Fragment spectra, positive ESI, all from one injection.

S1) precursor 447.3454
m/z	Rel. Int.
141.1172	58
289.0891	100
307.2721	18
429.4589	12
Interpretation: Ion formula probably C28H47O4+. This scan alone may not settle the call. Much of the strong signal is not assigned to this ion. Retention time: 74.3 min.

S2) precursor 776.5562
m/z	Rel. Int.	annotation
385.3156	50
390.3607	5
392.3265	100	C21H47NO3P+
733.7375	8
758.6642	32
759.6558	4
Interpretation: Ion formula probably C45H79NO7P+. This scan alone may not settle the call. (p = 0.70). Retention time: 74.3 min.

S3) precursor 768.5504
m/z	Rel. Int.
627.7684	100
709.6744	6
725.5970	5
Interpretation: Ion formula probably C43H79NO8P+. This scan alone may not settle the call. Much of the strong signal is not assigned to this ion. Retention time: 74.4 min.

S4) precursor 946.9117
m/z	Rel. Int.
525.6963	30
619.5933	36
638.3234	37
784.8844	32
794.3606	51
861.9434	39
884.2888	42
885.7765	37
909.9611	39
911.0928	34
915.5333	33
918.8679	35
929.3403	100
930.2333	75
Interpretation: Ion formula probably C61H120NO5+. This scan alone may not settle the call. Retention time: 74.4 min.

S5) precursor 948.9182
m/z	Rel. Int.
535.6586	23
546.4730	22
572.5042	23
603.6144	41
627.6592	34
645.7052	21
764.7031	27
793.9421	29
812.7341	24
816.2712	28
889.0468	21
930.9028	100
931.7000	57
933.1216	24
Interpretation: Ion formula probably C61H120NO5+. What was isolated is the M+2 isotope of that ion. Retention time: 74.5 min.

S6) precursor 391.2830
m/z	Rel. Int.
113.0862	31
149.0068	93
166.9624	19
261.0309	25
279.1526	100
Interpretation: Ion C24H39O4+, likely [M+H]+ of C24H38O4; structure open. Much of the strong signal is not assigned to this ion. Retention time: 74.5 min.

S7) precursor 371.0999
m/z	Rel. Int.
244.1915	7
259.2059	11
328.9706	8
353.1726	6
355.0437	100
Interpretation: Likely siloxane background ion. This scan alone may not settle the call. (p = 0.93). Retention time: 74.6 min.

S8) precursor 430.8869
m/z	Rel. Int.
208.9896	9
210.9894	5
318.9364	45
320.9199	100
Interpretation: Likely inorganic or metal-containing ion. This scan alone may not settle the call. (p = 0.78). Retention time: 74.6 min.

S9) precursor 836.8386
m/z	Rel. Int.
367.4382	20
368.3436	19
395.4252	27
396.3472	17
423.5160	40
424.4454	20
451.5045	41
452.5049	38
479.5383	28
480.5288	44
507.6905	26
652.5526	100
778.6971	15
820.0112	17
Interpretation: Ion formula probably C54H110NO4+. This scan alone may not settle the call. Much of the strong signal is not assigned to this ion. Retention time: 74.7 min.

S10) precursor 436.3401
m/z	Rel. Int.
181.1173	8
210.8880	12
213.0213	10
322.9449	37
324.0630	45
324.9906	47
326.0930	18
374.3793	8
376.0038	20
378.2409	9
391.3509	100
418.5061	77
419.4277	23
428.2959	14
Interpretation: Ion formula probably C26H46NO4+. Much of the strong signal is not assigned to this ion. Retention time: 74.7 min.

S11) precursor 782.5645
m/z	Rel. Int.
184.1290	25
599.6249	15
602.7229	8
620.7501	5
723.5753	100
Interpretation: Ion formula probably C42H82NNaO8P+. Retention time: 74.8 min.

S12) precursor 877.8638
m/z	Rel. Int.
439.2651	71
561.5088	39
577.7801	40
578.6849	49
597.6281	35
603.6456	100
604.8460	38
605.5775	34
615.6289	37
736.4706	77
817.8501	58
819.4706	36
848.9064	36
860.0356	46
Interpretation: Ion formula probably C56H113N2O4+. This ion alone may not settle the call. Retention time: 74.8 min.

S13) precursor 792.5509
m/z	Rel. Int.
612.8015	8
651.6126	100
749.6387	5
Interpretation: Composition C45H79NO8P+; not identified further. This scan alone may not settle the call. Much of the strong signal is not assigned to this ion. Retention time: 74.8 min.

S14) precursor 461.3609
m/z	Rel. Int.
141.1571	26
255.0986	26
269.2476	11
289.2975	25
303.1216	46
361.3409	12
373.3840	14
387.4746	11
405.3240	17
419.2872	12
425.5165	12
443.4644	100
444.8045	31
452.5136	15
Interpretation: Ion formula probably C29H49O4+. Much of the strong signal is not assigned to this ion. Retention time: 74.9 min.

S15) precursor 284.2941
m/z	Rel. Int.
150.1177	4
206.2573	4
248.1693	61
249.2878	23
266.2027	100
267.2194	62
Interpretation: Ion formula probably C18H38NO+. Retention time: 75.0 min.

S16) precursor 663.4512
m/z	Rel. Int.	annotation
439.2027	13	C26H32O4P+
495.2648	100	C30H40O4P+
551.3278	68	C34H48O4P+
607.3904	16	C38H56O4P+ (loss of C4H8)
Interpretation: Likely Tris(2,4-di-tert-butylphenyl)phosphate, CC(C)(C)c1ccc(OP(=O)(Oc2ccc(C(C)(C)C)cc2C(C)(C)C)Oc2ccc(C(C)(C)C)cc2C(C)(C)C)c(C(C)(C)C)c1 (C42H63O4P, [M+H]+). Likely class: Organic phosphoric acids and derivatives. (p = 0.80). Retention time: 75.0 min.
Structure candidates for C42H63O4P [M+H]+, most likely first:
Tris(2,4-di-tert-butylphenyl)phosphate, CC(C)(C)c1ccc(OP(=O)(Oc2ccc(C(C)(C)C)cc2C(C)(C)C)Oc2ccc(C(C)(C)C)cc2C(C)(C)C)c(C(C)(C)C)c1: 80%
tris(3,5-ditert-butylphenyl) phosphate, CC(C)(C)c1cc(OP(=O)(Oc2cc(C(C)(C)C)cc(C(C)(C)C)c2)Oc2cc(C(C)(C)C)cc(C(C)(C)C)c2)cc(C(C)(C)C)c1: 4%
other: 16%

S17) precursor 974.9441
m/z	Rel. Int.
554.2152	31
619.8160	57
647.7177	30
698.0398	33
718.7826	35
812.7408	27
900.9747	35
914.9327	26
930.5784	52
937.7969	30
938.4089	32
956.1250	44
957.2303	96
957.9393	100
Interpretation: Ion formula probably C63H124NO5+. Retention time: 75.0 min.

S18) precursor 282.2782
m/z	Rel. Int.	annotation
95.0855	11	C7H11+
97.1011	16	C7H13+
109.1011	9	C8H13+
111.0803	7	C7H11O+
111.1167	12	C8H15+
114.0912	12	C6H12NO+
121.1010	8	C9H13+
128.1068	10	C7H14NO+
135.1166	13	C10H15+
149.1323	12	C11H17+
163.1478	7
247.2416	37	C18H31+ (loss of H2O + NH3)
265.2522	32	C18H33O+ (loss of NH3)
282.2787	100	C18H36NO+ precursor
Interpretation: Tentatively the lipid FA 18:1 amide (C18H35NO, [M+H]+). (p = 0.53). Retention time: 75.1 min.

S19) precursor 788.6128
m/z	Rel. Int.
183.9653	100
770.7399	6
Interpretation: Ion formula probably C44H87NO8P+. This scan alone may not settle the call. Retention time: 75.1 min.

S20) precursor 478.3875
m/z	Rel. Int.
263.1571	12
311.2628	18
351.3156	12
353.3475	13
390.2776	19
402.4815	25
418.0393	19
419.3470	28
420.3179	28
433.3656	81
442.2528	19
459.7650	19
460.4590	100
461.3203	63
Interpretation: Ion formula probably C29H52NO4+. Retention time: 75.2 min.

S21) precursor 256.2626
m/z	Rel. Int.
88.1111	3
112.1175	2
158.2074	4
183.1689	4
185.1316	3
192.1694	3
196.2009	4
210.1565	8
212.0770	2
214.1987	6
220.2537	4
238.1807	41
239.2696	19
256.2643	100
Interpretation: Ion formula probably C16H34NO+. This scan alone may not settle the call. Retention time: 75.3 min.

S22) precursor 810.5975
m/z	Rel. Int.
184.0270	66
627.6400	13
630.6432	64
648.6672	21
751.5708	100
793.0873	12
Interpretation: Ion formula probably C46H85NO8P+. Retention time: 75.3 min.

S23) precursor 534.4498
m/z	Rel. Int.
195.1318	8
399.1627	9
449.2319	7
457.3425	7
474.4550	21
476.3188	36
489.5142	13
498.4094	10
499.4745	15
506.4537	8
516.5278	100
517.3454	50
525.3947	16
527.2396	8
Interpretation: Ion formula probably C33H60NO4+. Much of the strong signal is not assigned to this ion. Retention time: 75.3 min.

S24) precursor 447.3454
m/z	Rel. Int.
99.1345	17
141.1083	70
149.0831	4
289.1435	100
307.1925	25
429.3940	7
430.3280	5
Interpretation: Ion formula probably C28H47O4+. This scan alone may not settle the call. Much of the strong signal is not assigned to this ion. Retention time: 75.4 min.

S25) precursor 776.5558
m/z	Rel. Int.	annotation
385.2873	26
392.3317	100	C28H42N+
393.3823	5
635.4757	6
733.5986	10
758.6953	23
Interpretation: Ion formula probably C45H79NO7P+. This scan alone may not settle the call. (p = 0.72). Retention time: 75.4 min.

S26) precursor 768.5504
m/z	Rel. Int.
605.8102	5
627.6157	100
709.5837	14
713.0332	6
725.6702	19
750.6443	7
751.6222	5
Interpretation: Ion formula probably C43H79NO8P+. Retention time: 75.5 min.

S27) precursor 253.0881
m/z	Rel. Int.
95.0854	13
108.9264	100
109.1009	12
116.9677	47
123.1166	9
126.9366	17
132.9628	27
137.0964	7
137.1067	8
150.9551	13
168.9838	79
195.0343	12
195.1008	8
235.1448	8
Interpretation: Low-mass fragments fit 137.0964 C9H13O+, 123.1166 C9H15+, 109.1009 C8H13+, 95.0854 C7H11+. Retention time: 75.5 min.

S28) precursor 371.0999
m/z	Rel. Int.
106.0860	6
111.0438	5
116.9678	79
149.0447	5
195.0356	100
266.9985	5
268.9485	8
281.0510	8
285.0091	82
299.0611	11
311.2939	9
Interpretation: Likely siloxane background ion. This scan alone may not settle the call. (p = 0.93). Retention time: 75.7 min.

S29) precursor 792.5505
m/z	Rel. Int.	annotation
93.0697	8	C7H9+
95.0853	16	C7H11+
107.0850	6	C8H11+
117.0702	7	C9H9+
119.0856	6	C9H11+
131.0856	10	C10H11+
159.1160	6	C12H15+
164.0086	8
184.0727	20	C5H15NO4P+
264.2680	69	C18H34N+
289.1769	6
341.3029	8
593.3749	6
651.5319	100
Interpretation: Composition C45H79NO8P+; not identified further. Likely class: Glycerophospholipids. (p = 1.00). Retention time: 75.9 min.

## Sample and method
Species: Mus musculus
Instrument: LTQ Orbitrap Velos
Run details: strain: C57BL/6J; treatment: West Nile virus E218A mutant; time: 2 days; material: brain cortex; method: LC-MS/MS lipidomics, positive mode, C18 150 mm; extract: MPLEx chloroform/methanol, lipid phase
Title: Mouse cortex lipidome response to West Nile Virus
Keywords: omics, lipidomics, WNV
MassIVE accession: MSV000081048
